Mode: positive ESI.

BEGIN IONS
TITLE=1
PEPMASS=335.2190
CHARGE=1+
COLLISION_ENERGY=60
56.9649 1
67.0542 1 C5H7+
84.9597 2
91.0541 1 C7H7+
91.9446 1
102.9699 1
119.0857 1 C9H11+
195.0995 2 C9H16NaO3+ (loss of C9H16O)
251.1257 1 C12H20NaO4+ (loss of C6H12)
259.9867 1
277.2135 1 C16H30NaO2+ (loss of C2H2O2)
335.2196 100 C18H32NaO4+ (precursor)
END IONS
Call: Tentative composition C18H32NaO4+. This scan alone may not settle the call. (p = 0.88). RT 9.3 min.

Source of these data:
Mass spectrometer: Thermo Q Exactive Orbitrap
Method: positive mode, data-dependent top5 MS2
Run type: pooled QC
This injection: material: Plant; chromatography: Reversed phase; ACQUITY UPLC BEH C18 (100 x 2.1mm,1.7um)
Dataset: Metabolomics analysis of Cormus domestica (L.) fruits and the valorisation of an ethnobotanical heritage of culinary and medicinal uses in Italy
